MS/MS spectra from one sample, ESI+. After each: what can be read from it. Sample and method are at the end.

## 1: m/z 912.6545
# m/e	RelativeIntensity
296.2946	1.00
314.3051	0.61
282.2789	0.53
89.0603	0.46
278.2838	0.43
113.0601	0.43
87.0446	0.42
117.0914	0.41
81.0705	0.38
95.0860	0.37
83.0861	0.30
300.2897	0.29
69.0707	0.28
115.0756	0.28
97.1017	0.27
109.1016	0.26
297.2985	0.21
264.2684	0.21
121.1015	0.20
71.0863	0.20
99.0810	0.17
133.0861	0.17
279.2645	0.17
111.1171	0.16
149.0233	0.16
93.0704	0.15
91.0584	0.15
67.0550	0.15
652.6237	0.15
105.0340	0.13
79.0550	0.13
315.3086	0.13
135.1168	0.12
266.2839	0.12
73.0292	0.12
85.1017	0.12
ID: Low-mass fragments fit 111.1171 C8H15+, 97.1017 C7H13+, 89.0603 C4H9O2+, 87.0446 C4H7O2+, 85.1017 C6H13+, 83.0861 C6H11+, 81.0705 C6H9+, 79.0550 C6H7+, 73.0292 C3H5O2+, 71.0863 C5H11+, 69.0707 C5H9+, 67.0550 C5H7+. Elutes at 58.1 min.

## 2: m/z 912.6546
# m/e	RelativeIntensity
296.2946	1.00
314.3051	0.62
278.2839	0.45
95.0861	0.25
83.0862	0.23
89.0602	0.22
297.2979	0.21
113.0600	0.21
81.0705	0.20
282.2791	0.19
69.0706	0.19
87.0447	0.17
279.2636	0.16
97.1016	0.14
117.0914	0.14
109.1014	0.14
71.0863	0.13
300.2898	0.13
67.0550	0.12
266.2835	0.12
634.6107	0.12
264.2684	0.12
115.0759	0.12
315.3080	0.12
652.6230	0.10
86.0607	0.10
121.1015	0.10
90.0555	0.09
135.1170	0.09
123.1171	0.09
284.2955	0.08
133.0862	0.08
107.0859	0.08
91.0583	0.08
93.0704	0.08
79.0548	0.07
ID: Low-mass fragments fit 97.1016 C7H13+, 90.0555 C3H8NO2+, 89.0602 C4H9O2+, 87.0447 C4H7O2+, 86.0607 C4H8NO+, 83.0862 C6H11+, 81.0705 C6H9+, 79.0548 C6H7+, 71.0863 C5H11+, 69.0706 C5H9+, 67.0550 C5H7+. Elutes at 57.9 min.

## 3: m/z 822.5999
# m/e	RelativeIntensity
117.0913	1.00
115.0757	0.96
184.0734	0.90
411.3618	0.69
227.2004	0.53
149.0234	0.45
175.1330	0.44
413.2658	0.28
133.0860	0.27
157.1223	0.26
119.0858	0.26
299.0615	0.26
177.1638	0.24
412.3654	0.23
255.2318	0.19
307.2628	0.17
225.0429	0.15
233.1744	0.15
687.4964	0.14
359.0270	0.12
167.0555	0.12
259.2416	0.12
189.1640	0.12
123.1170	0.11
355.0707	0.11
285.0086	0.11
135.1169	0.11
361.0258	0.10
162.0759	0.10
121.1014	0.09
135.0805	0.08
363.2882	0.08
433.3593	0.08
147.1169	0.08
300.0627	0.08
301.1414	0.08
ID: Best ion formula, uncertain: C47H85NO8P+. (p = 0.74). Elutes at 58.2 min.
Fragment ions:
  115.0757 = C6H11O2+
  117.0913 = C6H13O2+
  119.0858 = C9H11+
  121.1014 = C9H13+
  123.1170 = C9H15+
  135.0805 = C9H11O+
  135.1169 = C10H15+
  147.1169 = C11H15+
  157.1223 = C9H17O2+
  162.0759 = C6H12NO4+
  175.1330 = C9H19O3+
  177.1638 = C13H21+
  184.0734 = C5H15NO4P+
  189.1640 = C14H21+
  227.2004 = C14H27O2+
  233.1744 = C12H25O4+
  255.2318 = C16H31O2+
  259.2416 = C19H31+
  307.2628 = C20H35O2+
  363.2882 = C23H39O3+
  411.3618 = C29H47O+
  687.4964 = C38H72O8P+

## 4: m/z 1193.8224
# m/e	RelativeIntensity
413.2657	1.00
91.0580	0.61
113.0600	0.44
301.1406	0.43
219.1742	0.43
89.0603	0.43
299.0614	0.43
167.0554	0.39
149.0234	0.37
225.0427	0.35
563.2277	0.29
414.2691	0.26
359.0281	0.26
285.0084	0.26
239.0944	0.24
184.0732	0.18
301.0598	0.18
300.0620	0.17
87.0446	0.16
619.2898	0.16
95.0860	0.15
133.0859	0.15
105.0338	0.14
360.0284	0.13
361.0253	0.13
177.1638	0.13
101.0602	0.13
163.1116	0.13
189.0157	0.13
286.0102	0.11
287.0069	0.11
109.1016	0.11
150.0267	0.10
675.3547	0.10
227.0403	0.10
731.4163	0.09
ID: Low-mass fragments fit 89.0603 C4H9O2+, 87.0446 C4H7O2+. Elutes at 58.1 min.

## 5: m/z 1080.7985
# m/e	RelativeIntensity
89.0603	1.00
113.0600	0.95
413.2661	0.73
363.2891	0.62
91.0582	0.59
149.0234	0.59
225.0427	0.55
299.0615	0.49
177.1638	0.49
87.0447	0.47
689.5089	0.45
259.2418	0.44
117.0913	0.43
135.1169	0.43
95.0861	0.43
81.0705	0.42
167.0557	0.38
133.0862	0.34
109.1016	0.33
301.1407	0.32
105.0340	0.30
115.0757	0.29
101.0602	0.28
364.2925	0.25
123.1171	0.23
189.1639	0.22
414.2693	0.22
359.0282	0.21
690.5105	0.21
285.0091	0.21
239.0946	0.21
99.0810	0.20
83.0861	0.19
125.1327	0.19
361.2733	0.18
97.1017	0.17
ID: Low-mass fragments fit 125.1327 C9H17+, 97.1017 C7H13+, 89.0603 C4H9O2+, 87.0447 C4H7O2+, 83.0861 C6H11+, 81.0705 C6H9+. Elutes at 58.2 min.

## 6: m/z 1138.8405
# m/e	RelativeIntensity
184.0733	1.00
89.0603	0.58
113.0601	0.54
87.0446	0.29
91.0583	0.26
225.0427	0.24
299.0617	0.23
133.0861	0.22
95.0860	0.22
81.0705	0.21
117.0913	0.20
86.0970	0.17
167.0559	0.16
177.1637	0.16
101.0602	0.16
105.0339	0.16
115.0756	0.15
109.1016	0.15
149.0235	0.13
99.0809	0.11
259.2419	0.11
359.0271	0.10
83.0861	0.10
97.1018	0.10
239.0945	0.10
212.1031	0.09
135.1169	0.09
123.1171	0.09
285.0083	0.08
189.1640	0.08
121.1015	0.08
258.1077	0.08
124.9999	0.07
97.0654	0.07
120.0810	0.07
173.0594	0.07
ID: Low-mass fragments fit 97.1018 C7H13+, 89.0603 C4H9O2+, 87.0446 C4H7O2+, 86.0970 C5H12N+, 83.0861 C6H11+, 81.0705 C6H9+. Elutes at 57.9 min.

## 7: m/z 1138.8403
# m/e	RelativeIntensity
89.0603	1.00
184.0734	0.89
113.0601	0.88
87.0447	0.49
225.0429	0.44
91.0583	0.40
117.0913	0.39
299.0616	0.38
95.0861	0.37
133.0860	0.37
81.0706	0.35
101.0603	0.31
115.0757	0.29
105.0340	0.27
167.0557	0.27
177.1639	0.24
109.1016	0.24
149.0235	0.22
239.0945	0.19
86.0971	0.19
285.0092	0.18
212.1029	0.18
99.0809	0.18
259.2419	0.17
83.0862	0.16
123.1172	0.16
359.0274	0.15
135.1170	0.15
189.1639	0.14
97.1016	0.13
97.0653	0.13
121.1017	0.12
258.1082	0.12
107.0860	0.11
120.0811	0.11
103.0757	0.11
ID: Low-mass fragments fit 97.1016 C7H13+, 89.0603 C4H9O2+, 87.0447 C4H7O2+, 86.0971 C5H12N+, 83.0862 C6H11+, 81.0706 C6H9+. Elutes at 58.1 min.

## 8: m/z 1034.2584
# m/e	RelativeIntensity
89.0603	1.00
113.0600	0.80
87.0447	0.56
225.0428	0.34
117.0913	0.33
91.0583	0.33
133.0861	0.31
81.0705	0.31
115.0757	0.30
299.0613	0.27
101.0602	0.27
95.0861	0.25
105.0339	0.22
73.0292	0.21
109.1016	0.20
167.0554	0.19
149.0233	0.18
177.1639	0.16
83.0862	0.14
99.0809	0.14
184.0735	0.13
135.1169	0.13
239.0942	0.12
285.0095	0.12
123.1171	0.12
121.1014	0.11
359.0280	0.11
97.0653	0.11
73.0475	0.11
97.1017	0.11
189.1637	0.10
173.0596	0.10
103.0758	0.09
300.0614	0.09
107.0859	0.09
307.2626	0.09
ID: Likely siloxane background ion. A better scan would help confirm this. (p = 0.93). Elutes at 58.1 min.

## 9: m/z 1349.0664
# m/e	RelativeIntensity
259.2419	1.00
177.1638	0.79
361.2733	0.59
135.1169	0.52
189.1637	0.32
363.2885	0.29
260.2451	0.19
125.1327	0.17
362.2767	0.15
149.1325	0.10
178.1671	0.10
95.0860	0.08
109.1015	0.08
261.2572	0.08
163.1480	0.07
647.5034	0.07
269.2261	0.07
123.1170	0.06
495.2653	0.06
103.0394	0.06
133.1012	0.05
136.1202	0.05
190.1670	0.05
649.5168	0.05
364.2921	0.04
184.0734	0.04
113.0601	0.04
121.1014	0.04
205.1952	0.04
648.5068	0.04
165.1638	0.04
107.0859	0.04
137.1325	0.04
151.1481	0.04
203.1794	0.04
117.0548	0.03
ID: Low-mass fragments fit 125.1327 C9H17+, 103.0394 C4H7O3+. Elutes at 58.1 min.

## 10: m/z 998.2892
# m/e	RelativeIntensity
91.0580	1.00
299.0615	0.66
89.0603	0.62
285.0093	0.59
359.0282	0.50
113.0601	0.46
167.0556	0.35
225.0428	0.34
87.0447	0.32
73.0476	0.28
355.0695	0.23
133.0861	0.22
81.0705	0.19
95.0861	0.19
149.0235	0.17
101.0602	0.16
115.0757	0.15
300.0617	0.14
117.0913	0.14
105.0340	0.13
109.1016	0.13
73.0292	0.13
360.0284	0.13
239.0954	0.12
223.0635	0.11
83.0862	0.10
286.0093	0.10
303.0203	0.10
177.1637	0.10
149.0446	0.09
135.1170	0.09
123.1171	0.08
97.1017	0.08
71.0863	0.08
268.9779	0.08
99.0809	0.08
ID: Low-mass fragments fit 97.1017 C7H13+, 89.0603 C4H9O2+, 87.0447 C4H7O2+, 83.0862 C6H11+, 81.0705 C6H9+, 73.0292 C3H5O2+, 71.0863 C5H11+. Elutes at 58.2 min.

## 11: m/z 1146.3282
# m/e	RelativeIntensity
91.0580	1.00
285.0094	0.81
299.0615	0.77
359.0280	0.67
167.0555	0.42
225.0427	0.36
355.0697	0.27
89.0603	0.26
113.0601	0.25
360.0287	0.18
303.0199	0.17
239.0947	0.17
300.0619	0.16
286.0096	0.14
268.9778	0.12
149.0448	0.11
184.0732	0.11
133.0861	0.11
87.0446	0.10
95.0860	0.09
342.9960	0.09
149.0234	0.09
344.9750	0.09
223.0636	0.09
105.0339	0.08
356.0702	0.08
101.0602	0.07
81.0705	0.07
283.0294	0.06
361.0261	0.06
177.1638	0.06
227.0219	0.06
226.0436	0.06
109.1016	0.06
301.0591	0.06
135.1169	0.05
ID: Likely siloxane background ion. (p = 0.95). Elutes at 57.9 min.

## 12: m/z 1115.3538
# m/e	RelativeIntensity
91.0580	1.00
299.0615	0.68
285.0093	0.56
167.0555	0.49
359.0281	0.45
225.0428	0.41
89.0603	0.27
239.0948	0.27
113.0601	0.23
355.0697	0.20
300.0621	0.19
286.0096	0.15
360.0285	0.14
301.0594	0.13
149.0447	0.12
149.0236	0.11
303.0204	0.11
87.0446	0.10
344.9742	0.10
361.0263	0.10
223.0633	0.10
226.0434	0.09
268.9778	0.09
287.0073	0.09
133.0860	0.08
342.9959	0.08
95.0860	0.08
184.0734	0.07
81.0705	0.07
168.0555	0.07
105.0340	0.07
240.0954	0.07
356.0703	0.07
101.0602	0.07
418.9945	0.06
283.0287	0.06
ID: Likely siloxane background ion. (p = 0.95). Elutes at 58.1 min.

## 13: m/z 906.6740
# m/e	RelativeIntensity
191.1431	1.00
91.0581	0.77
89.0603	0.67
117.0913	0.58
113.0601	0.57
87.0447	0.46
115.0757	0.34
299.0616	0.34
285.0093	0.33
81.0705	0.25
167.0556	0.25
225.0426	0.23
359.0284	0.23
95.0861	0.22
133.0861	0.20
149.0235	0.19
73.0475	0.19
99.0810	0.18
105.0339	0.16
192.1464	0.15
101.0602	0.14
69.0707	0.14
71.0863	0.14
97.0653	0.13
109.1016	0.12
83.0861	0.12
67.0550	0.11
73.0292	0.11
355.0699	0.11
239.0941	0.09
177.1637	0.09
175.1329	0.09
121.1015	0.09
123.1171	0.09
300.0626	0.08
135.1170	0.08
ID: Best ion formula, uncertain: C45H96NO16+. The call may need more than this one scan. (p = 0.55). Elutes at 58.1 min.
Fragment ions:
  67.0550 = C5H7+
  69.0707 = C5H9+
  71.0863 = C5H11+
  73.0292 = C3H5O2+
  81.0705 = C6H9+
  83.0861 = C6H11+
  87.0447 = C4H7O2+
  89.0603 = C4H9O2+
  95.0861 = C7H11+
  97.0653 = C6H9O+
  99.0810 = C6H11O+
  101.0602 = C5H9O2+
  105.0339 = C7H5O+
  109.1016 = C8H13+
  113.0601 = C6H9O2+
  115.0757 = C6H11O2+
  117.0913 = C6H13O2+
  121.1015 = C9H13+
  123.1171 = C9H15+
  135.1170 = C10H15+
  167.0556 = C5H11O6+
  175.1329 = C9H19O3+
  177.1637 = C13H21+
  191.1431 = C13H19O+
  239.0941 = C12H15O5+
  285.0093 = C7H9O12+

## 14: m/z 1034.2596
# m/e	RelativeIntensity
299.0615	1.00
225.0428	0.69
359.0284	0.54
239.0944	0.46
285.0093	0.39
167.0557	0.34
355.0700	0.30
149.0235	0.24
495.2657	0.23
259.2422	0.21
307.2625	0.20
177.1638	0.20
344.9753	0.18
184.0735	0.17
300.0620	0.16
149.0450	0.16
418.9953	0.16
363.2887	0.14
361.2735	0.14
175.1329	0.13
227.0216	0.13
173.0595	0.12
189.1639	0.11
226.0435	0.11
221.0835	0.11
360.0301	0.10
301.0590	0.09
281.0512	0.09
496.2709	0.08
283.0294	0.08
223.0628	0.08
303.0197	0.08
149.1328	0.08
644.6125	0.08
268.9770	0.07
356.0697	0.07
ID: Likely siloxane background ion. (p = 0.95). Elutes at 58.2 min.

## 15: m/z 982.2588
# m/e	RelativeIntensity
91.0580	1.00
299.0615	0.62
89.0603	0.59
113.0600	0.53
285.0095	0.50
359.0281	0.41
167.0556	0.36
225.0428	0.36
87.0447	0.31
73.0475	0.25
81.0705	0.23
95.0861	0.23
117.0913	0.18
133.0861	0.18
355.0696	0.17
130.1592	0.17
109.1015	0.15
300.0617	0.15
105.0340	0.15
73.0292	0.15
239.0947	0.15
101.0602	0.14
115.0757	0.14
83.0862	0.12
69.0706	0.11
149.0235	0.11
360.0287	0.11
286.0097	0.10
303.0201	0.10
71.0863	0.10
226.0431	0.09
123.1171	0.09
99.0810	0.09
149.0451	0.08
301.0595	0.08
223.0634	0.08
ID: Low-mass fragments fit 130.1592 C8H20N+, 89.0603 C4H9O2+, 87.0447 C4H7O2+, 83.0862 C6H11+, 81.0705 C6H9+, 73.0292 C3H5O2+, 71.0863 C5H11+, 69.0706 C5H9+. Elutes at 58.2 min.

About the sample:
Sample origin: Theonella swinhoei
Instrument: Q Exactive
Sample: strain: yellow chemotype
Project: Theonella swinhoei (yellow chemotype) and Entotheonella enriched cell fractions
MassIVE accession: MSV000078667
